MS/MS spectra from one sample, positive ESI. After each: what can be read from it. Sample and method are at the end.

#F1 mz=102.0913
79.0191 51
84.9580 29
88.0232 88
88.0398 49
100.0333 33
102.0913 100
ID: The ion is C5H12NO+. A better scan would help confirm this. Much of the strong signal is not assigned to this ion. Elutes at 1.3 min.

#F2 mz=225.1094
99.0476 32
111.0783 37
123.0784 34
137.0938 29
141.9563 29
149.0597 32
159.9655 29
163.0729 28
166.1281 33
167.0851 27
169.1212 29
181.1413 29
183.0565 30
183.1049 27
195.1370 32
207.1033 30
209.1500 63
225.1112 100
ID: Best ion formula, uncertain: C10H18NaO4+. A better scan would help confirm this. Much of the strong signal is not assigned to this ion. Elutes at 1.3 min.

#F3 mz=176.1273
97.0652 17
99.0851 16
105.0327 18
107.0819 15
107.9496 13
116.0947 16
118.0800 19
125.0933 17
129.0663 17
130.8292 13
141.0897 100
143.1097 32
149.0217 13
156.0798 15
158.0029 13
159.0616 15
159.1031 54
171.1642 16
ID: The ion is C8H18NO3+. A better scan would help confirm this. Much of the strong signal is not assigned to this ion. Elutes at 1.3 min.

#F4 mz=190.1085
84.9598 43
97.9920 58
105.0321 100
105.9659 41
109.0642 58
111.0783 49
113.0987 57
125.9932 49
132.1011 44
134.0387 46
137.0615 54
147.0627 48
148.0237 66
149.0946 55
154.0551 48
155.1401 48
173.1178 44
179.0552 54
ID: Best ion formula, uncertain: C8H16NO4+. Much of the strong signal is not assigned to this ion. Elutes at 1.4 min.

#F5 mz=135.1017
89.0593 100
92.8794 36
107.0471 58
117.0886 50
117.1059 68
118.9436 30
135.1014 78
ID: Ion C6H15O3+, likely [M+H]+ of C6H14O3; structure open. Elutes at 1.4 min.

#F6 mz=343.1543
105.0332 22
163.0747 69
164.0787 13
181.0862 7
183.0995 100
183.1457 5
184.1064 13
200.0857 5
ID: Best ion formula, uncertain: C20H23O5+. Much of the strong signal is not assigned to this ion. Elutes at 1.5 min.

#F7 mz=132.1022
86.0959 59 C5H12N+ loss of CH2O2
87.0966 3
105.0695 11
111.0385 8
113.0606 8
113.9649 7
115.0744 27 C6H11O2+ loss of NH3
118.0455 10
132.1018 100 precursor
ID: Ion C6H14NO2+, likely [M+H]+ of C6H13NO2; structure open. Likely class: Carboxylic acids and derivatives. Elutes at 1.5 min.
Structure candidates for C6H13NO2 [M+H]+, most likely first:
  Leucine, CC(C)CC(N)C(=O)O: 15%
  Isoleucine, CCC(C)C(N)C(=O)O: 4%
  not listed: 81%

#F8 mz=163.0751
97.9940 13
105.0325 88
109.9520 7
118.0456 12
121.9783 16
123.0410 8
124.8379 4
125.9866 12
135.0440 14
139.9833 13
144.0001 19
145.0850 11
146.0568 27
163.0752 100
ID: The ion is C10H11O2+. A better scan would help confirm this. Elutes at 1.5 min.

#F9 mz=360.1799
93.8859 6
105.0335 19 C7H5O+
132.1001 9
155.0733 4
163.0762 100 C10H11O2+ loss of C10H15NO3
164.0790 23
180.9969 5
183.0994 7
184.0369 4
188.0659 5
191.0930 6
193.0434 5
199.0580 6
199.0953 5 C10H15O4+ loss of C10H11NO
263.0928 5 C14H15O5+ loss of C6H11N
278.0605 4
301.1295 6
343.1496 5
ID: Best ion formula, uncertain: C20H26NO5+. Elutes at 1.5 min.

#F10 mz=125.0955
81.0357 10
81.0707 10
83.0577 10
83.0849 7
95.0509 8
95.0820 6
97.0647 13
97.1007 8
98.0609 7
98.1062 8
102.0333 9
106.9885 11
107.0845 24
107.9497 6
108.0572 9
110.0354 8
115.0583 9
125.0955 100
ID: Best ion formula, uncertain: C8H13O+. A better scan would help confirm this. Elutes at 1.5 min.

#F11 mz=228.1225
105.0343 25 C7H5O+ loss of C4H13NO3
139.9951 8
141.0460 7
149.0603 100 C9H9O2+ loss of C2H9NO2
149.0887 7
150.0626 18
169.0905 17
175.1052 6
181.0878 7
183.1131 6
193.0849 8 C11H13O3+ loss of H2O + NH3
198.0132 7
200.1645 7
209.1544 10
210.9593 8
211.0983 26
211.1370 7
212.1008 13
ID: Best ion formula, uncertain: C11H18NO4+. Elutes at 1.5 min.

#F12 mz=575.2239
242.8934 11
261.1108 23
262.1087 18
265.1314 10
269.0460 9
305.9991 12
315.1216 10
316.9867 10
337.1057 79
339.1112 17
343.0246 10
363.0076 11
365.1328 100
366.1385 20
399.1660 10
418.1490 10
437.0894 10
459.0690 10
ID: Best ion formula, uncertain: C31H36NaO9+. A better scan would help confirm this. Elutes at 1.6 min.

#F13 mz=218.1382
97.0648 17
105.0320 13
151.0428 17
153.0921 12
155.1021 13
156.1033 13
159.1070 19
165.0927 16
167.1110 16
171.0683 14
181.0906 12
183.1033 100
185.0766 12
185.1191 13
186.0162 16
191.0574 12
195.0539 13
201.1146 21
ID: The ion is C10H20NO4+. A better scan would help confirm this. Elutes at 1.6 min.

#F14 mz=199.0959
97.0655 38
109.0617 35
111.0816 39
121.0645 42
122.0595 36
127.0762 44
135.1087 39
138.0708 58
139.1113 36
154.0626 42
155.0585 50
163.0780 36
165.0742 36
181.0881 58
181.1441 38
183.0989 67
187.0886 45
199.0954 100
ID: The ion is C10H15O4+. A better scan would help confirm this. Elutes at 1.6 min.

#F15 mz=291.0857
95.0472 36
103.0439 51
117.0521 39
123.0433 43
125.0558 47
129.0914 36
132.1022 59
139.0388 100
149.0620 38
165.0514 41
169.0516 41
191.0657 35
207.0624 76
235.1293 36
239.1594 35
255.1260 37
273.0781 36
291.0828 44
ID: Best ion formula, uncertain: C15H15O6+. A better scan would help confirm this. Much of the strong signal is not assigned to this ion. Elutes at 1.7 min.

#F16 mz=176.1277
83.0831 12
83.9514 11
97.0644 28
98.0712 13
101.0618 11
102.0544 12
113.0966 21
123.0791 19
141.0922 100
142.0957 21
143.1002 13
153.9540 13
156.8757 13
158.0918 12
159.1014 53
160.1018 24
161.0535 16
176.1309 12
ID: The ion is C8H18NO3+. Elutes at 1.7 min.

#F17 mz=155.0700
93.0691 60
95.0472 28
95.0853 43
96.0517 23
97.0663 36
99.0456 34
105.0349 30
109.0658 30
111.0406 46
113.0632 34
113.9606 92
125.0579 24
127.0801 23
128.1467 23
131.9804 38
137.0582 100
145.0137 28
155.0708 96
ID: The ion is C8H11O3+. A better scan would help confirm this. Elutes at 1.7 min.

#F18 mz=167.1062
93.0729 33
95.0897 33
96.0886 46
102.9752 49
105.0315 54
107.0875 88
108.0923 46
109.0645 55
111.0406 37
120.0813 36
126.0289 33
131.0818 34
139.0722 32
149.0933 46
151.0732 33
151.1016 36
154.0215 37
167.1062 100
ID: By mass alone: 120.0813 C8H10N+. Possible markers: 120.0813 (phenylalanine immonium). Elutes at 1.7 min.

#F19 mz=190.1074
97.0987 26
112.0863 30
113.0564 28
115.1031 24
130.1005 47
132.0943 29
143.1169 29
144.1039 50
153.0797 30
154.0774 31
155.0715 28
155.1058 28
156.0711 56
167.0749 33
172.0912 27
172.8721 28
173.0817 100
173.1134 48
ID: The ion is C8H16NO4+. Much of the strong signal is not assigned to this ion. Elutes at 1.8 min.

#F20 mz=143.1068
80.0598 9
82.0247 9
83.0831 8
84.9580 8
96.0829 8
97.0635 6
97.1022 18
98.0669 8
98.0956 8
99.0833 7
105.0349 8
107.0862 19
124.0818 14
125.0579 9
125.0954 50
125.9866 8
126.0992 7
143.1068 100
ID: Ion C8H15O2+, likely [M+H]+ of C8H14O2; structure open. Elutes at 1.8 min.

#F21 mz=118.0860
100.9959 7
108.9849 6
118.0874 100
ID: Best ion formula, uncertain: C5H12NO2+. A better scan would help confirm this. Elutes at 1.8 min.

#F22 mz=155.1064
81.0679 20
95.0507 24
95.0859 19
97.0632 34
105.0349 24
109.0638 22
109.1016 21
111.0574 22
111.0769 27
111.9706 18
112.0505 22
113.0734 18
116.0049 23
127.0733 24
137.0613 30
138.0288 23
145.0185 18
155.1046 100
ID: Neutral losses: CH2O2 to 109.1016, C2H6O to 109.0638, C2H4O2 to 95.0859. By mass alone: 109.1016 C8H13+, 95.0859 C7H11+. Elutes at 1.8 min.

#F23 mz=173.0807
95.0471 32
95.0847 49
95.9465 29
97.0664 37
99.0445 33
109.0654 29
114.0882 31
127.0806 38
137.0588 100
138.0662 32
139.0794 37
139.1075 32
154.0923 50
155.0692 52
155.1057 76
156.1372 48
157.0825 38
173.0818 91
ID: Ion C8H13O4+, likely [M+H]+ of C8H12O4; structure open. Much of the strong signal is not assigned to this ion. Elutes at 1.8 min.

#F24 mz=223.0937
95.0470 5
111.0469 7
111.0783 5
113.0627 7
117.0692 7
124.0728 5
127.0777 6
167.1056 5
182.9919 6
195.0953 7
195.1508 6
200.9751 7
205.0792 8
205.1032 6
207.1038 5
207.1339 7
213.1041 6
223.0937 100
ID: Best ion formula, uncertain: C10H16NaO4+. A better scan would help confirm this. Elutes at 1.9 min.

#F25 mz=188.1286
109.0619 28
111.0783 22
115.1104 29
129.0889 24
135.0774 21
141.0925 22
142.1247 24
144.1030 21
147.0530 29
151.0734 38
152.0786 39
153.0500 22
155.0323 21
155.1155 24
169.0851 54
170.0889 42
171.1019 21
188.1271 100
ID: The ion is C9H18NO3+. Much of the strong signal is not assigned to this ion. Elutes at 1.9 min.

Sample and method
Sample origin: Homo sapiens
Mass spectrometer: maXis
Preparation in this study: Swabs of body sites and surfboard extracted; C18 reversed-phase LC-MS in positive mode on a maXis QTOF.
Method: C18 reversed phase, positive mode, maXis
Material: skin swab: Foot
Dataset: Surferbiome Ireland
MassIVE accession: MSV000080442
